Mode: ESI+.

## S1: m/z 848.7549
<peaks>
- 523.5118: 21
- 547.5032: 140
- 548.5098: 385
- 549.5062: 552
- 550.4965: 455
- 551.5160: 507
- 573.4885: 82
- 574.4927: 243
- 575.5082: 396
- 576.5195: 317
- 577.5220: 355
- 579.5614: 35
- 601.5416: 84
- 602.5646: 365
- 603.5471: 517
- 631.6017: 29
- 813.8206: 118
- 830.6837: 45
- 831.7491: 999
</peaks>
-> Ion formula probably C53H100NO6+. What was isolated is the M+2 isotope of that ion. RT = 4150 s

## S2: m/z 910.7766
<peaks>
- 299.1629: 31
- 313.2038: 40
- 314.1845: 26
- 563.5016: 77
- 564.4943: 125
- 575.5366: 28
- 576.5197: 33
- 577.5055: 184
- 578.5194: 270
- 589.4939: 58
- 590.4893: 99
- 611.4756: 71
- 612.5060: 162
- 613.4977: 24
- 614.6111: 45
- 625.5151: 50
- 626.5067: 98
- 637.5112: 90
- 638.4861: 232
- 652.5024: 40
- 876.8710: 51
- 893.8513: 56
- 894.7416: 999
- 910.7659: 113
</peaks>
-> Ion formula probably C58H104NO6+. RT = 4172 s

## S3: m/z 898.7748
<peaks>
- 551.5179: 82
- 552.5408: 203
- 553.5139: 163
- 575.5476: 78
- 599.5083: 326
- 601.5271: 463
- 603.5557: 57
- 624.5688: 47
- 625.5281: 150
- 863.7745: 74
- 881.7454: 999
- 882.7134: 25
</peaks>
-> Ion formula probably C57H104NO6+. This scan alone may not settle the call. RT = 4176 s

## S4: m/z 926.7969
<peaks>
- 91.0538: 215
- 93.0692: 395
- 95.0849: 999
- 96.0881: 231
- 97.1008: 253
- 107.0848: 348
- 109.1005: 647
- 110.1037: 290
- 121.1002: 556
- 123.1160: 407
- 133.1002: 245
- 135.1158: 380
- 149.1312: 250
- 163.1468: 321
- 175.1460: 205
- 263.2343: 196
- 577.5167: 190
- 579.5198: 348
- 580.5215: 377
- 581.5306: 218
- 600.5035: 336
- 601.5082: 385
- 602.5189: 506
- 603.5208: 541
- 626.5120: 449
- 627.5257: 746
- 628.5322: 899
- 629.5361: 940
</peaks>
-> Ion formula probably C59H106NO6+. What was isolated is the M+2 isotope of that ion. Confidence 0.70. RT = 4178 s

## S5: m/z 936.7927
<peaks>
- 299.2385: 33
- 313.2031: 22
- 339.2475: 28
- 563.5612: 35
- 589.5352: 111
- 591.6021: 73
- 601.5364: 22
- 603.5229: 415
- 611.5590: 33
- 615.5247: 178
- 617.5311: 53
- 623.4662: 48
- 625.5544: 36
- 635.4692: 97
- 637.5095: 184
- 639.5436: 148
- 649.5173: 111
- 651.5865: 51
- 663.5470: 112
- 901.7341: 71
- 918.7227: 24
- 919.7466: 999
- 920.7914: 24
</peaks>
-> Ion formula probably C60H106NO6+. RT = 4186 s

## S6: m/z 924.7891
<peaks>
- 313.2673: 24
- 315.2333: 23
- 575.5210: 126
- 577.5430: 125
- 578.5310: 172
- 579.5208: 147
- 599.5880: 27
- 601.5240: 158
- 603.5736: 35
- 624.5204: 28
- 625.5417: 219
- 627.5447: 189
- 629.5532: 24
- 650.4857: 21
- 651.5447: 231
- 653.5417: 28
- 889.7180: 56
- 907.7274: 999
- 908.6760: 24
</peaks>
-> Ion formula probably C59H106NO6+. This scan alone may not settle the call. RT = 4188 s

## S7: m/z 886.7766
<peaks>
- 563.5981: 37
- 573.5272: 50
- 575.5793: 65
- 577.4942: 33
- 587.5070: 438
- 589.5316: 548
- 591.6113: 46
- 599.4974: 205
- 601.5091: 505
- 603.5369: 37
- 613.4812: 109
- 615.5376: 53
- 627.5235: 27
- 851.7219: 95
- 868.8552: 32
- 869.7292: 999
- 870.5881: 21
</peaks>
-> The ion is C56H104NO6+. This scan alone may not settle the call. RT = 4189 s

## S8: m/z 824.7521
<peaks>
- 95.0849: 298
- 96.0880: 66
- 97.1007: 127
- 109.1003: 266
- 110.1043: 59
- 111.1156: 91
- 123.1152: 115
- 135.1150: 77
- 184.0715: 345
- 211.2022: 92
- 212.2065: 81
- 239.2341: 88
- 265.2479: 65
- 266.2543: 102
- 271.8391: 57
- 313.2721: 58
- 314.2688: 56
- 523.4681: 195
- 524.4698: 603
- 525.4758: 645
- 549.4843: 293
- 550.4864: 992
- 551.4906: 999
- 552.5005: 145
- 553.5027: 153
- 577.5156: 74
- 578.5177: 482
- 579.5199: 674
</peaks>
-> Low-mass fragments fit 123.1152 C9H15+, 111.1156 C8H15+, 109.1003 C8H13+, 97.1007 C7H13+, 95.0849 C7H11+. RT = 4191 s

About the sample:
Organism or sample type: Mus musculus
Material: lung
Strain: C57BL/6J
Method: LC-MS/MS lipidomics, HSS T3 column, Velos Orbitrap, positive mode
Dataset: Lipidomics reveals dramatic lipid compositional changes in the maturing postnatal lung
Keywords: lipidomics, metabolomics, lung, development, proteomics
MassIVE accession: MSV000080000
